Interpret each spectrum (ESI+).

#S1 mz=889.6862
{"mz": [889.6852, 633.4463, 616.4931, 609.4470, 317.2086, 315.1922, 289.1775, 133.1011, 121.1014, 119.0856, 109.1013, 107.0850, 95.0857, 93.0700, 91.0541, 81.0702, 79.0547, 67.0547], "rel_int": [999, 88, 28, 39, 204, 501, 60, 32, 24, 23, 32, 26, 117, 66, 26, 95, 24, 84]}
Fragments with one fitting formula: 133.1011 C10H13+, 109.1013 C8H13+, 107.0850 C8H11+, 95.0857 C7H11+, 93.0700 C7H9+, 91.0541 C7H7+, 81.0702 C6H9+, 67.0547 C5H7+. No formula scored well. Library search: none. It comes off at 899 s.

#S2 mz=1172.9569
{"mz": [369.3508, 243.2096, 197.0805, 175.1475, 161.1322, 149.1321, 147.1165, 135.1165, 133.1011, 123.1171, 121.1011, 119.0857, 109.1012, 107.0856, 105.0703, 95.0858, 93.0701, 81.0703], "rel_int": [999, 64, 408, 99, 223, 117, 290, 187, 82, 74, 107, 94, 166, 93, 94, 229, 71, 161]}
Fragments with one fitting formula: 161.1322 C12H17+, 149.1321 C11H17+, 147.1165 C11H15+, 135.1165 C10H15+, 133.1011 C10H13+, 123.1171 C9H15+, 121.1011 C9H13+, 119.0857 C9H11+, 109.1012 C8H13+, 107.0856 C8H11+, 105.0703 C8H9+, 95.0858 C7H11+, 93.0701 C7H9+, 81.0703 C6H9+. No formula scored well. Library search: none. It comes off at 1021 s.

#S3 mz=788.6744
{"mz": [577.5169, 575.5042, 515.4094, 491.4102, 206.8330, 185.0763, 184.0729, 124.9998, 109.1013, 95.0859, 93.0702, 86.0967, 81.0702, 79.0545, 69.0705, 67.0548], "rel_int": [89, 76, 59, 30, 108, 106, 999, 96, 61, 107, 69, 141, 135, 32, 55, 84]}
Fragments with one fitting formula: 109.1013 C8H13+, 95.0859 C7H11+, 93.0702 C7H9+, 86.0967 C5H12N+, 81.0702 C6H9+, 69.0705 C5H9+, 67.0548 C5H7+. No formula scored well. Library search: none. It comes off at 901 s.

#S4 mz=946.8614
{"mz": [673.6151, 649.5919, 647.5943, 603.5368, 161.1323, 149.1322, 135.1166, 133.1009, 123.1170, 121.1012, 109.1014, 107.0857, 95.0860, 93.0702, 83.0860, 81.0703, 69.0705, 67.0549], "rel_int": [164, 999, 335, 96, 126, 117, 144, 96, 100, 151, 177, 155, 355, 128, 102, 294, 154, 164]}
Fragments with one fitting formula: 161.1323 C12H17+, 149.1322 C11H17+, 135.1166 C10H15+, 133.1009 C10H13+, 123.1170 C9H15+, 121.1012 C9H13+, 109.1014 C8H13+, 107.0857 C8H11+, 95.0860 C7H11+, 93.0702 C7H9+, 83.0860 C6H11+, 81.0703 C6H9+, 69.0705 C5H9+, 67.0549 C5H7+. No formula scored well. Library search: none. It comes off at 1019 s.

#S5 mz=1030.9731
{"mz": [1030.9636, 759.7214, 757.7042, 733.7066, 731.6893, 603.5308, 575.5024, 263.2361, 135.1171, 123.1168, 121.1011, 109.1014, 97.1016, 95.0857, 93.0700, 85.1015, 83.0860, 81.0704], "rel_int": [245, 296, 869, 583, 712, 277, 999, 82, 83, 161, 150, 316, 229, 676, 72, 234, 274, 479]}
Ion C66H128NO6+, likely [M+NH4]+ of C66H124O6; structure open. It comes off at 1076 s.
Assigned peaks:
  81.0704 C6H9+
  83.0860 C6H11+
  85.1015 C6H13+
  93.0700 C7H9+
  95.0857 C7H11+
  97.1016 C7H13+
  109.1014 C8H13+
  121.1011 C9H13+
  123.1168 C9H15+
  135.1171 C10H15+
  263.2361 C18H31O+
  575.5024 C37H67O4+
  731.6893 C48H91O4+
  733.7066 C48H93O4+
  757.7042 C50H93O4+
  759.7214 C50H95O4+
  1030.9636 C66H128NO6+ (precursor)

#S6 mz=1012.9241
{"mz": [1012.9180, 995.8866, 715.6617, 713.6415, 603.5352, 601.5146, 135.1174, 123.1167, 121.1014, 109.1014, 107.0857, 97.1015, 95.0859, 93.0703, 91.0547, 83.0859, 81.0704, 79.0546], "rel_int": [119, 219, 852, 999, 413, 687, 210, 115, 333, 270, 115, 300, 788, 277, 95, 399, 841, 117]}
The ion is C65H122NO6+. Likely class: Glycerolipids. It comes off at 1033 s.
Assigned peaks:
  79.0546 C6H7+
  81.0704 C6H9+
  83.0859 C6H11+
  91.0547 C7H7+
  93.0703 C7H9+
  95.0859 C7H11+
  97.1015 C7H13+
  107.0857 C8H11+
  109.1014 C8H13+
  121.1014 C9H13+
  123.1167 C9H15+
  135.1174 C10H15+
  603.5352 C39H71O4+
  715.6617 C47H87O4+
  1012.9180 C65H122NO6+ (precursor)

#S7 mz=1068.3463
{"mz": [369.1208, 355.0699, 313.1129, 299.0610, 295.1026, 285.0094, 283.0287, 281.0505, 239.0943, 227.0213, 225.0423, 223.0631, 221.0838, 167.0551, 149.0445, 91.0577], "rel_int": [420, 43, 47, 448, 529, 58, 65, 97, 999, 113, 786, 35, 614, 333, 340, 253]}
Likely siloxane background ion. It comes off at 923 s.

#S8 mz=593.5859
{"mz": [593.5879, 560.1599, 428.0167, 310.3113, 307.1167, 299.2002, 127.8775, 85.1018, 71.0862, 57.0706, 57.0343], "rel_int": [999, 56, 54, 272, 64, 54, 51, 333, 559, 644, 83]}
Candidate ion formulas, none certain: C39H77O3+ 0.83. If right, neutral C39H76O3, [M+H]+. Assuming C39H77O3+: fragment formulas: 85.1018 C6H13+, 71.0862 C5H11+, 57.0706 C4H9+, 57.0343 C3H5O+. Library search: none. It comes off at 1050 s.

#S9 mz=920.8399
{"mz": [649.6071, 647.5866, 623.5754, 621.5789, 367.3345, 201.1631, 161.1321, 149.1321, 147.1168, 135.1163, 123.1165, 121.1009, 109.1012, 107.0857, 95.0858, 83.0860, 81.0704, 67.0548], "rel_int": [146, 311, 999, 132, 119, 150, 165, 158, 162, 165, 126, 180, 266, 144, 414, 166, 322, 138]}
Fragments with one fitting formula: 161.1321 C12H17+, 149.1321 C11H17+, 147.1168 C11H15+, 135.1163 C10H15+, 123.1165 C9H15+, 121.1009 C9H13+, 109.1012 C8H13+, 107.0857 C8H11+, 95.0858 C7H11+, 83.0860 C6H11+, 81.0704 C6H9+, 67.0548 C5H7+. No formula scored well. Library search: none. It comes off at 1024 s.

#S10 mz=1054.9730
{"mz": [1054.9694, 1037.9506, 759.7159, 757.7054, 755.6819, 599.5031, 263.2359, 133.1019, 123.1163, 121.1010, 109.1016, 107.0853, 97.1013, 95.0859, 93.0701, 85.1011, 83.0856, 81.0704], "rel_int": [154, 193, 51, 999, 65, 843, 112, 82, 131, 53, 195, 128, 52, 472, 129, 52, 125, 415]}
Ion C68H128NO6+, likely [M+NH4]+ of C68H124O6; structure open. Likely class: Glycerolipids. It comes off at 1063 s.
Assigned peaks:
  81.0704 C6H9+
  83.0856 C6H11+
  85.1011 C6H13+
  93.0701 C7H9+
  95.0859 C7H11+
  97.1013 C7H13+
  107.0853 C8H11+
  109.1016 C8H13+
  121.1010 C9H13+
  123.1163 C9H15+
  133.1019 C10H13+
  599.5031 C39H67O4+
  757.7054 C50H93O4+
  1037.9506 C68H125O6+
  1054.9694 C68H128NO6+ (precursor)

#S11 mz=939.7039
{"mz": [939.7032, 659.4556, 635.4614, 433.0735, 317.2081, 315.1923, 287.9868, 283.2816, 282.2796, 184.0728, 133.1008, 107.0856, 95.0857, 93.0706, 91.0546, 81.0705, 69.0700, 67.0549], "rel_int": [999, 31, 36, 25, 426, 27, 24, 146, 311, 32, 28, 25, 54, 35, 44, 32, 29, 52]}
Fragments with one fitting formula: 133.1008 C10H13+, 107.0856 C8H11+, 95.0857 C7H11+, 93.0706 C7H9+, 91.0546 C7H7+, 81.0705 C6H9+, 69.0700 C5H9+, 67.0549 C5H7+. No formula scored well. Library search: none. It comes off at 889 s.

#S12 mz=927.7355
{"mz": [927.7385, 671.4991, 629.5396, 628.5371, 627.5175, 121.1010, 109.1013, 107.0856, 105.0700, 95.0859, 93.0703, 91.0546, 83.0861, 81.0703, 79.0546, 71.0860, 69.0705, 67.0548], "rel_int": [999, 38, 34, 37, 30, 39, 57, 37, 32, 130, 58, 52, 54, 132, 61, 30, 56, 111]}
Best ion formula, uncertain: C59H100NaO6+. It comes off at 949 s.
Assigned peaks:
  67.0548 C5H7+
  69.0705 C5H9+
  71.0860 C5H11+
  79.0546 C6H7+
  81.0703 C6H9+
  83.0861 C6H11+
  91.0546 C7H7+
  93.0703 C7H9+
  95.0859 C7H11+
  105.0700 C8H9+
  107.0856 C8H11+
  109.1013 C8H13+
  121.1010 C9H13+
  627.5175 C44H67O2+
  671.4991 C43H68NaO4+
  927.7385 C59H100NaO6+ (precursor)

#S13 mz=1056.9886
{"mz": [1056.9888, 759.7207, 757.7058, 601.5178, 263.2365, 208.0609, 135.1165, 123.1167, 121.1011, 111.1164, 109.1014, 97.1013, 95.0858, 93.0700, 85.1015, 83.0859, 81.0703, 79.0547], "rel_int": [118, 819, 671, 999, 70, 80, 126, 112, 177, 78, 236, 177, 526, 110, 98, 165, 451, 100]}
Fragments with one fitting formula: 135.1165 C10H15+, 123.1167 C9H15+, 121.1011 C9H13+, 111.1164 C8H15+, 109.1014 C8H13+, 97.1013 C7H13+, 95.0858 C7H11+, 93.0700 C7H9+, 85.1015 C6H13+, 83.0859 C6H11+, 81.0703 C6H9+, 79.0547 C6H7+. No formula scored well. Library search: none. It comes off at 1075 s.

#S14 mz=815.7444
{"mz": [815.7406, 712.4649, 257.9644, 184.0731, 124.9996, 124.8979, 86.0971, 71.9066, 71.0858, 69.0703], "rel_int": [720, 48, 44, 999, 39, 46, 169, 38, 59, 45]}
Fragments with one fitting formula: 86.0971 C5H12N+, 71.0858 C5H11+. No formula scored well. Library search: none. It comes off at 1019 s.

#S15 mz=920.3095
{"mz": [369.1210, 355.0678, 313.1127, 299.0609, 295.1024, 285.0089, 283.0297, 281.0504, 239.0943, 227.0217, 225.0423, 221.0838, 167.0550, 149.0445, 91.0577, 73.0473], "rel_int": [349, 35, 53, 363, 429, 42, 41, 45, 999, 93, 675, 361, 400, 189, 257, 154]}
Likely siloxane background ion. It comes off at 894 s.

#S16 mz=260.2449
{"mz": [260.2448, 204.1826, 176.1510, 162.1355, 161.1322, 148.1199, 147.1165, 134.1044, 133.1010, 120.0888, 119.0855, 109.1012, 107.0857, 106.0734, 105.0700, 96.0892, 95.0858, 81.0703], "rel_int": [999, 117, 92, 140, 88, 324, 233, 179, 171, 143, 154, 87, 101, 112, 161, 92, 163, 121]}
Losses from the precursor: C4H8 to 204.1826. No formula scored well. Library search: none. It comes off at 973 s.

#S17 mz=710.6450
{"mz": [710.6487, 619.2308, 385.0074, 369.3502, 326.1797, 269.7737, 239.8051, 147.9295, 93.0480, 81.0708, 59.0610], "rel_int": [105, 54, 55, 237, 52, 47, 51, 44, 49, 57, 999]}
Fragments with one fitting formula: 81.0708 C6H9+, 59.0610 C2H7N2+. No formula scored well. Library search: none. It comes off at 904 s.

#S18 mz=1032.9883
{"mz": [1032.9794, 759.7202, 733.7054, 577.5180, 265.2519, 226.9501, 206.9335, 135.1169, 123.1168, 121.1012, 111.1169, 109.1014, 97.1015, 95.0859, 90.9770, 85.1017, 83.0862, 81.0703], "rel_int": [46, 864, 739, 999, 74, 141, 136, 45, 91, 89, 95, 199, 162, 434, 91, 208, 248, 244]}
Ion C66H130NO6+, likely [M+NH4]+ of C66H126O6; structure open. It comes off at 1091 s.
Assigned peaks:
  81.0703 C6H9+
  83.0862 C6H11+
  85.1017 C6H13+
  95.0859 C7H11+
  97.1015 C7H13+
  109.1014 C8H13+
  111.1169 C8H15+
  121.1012 C9H13+
  123.1168 C9H15+
  135.1169 C10H15+
  265.2519 C18H33O+
  577.5180 C37H69O4+
  733.7054 C48H93O4+
  759.7202 C50H95O4+
  1032.9794 C66H130NO6+ (precursor)

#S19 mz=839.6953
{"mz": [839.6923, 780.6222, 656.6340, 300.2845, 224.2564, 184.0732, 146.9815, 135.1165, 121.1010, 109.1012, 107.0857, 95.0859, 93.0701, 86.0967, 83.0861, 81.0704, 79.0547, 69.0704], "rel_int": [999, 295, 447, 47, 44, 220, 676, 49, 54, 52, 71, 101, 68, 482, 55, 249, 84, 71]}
Losses from the precursor: C3H9N to 780.6222. Fragments with one fitting formula: 135.1165 C10H15+, 121.1010 C9H13+, 109.1012 C8H13+, 107.0857 C8H11+, 95.0859 C7H11+, 93.0701 C7H9+, 86.0967 C5H12N+, 83.0861 C6H11+, 81.0704 C6H9+, 79.0547 C6H7+, 69.0704 C5H9+. No formula scored well. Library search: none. It comes off at 886 s.

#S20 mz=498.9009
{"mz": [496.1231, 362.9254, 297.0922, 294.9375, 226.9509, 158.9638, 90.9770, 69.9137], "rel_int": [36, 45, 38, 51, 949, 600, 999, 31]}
Likely salt cluster ion: C7H3O10F6Na6+. It comes off at 1055 s.

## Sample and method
Source: Homo sapiens
MS platform: Q-Exactive HF
Data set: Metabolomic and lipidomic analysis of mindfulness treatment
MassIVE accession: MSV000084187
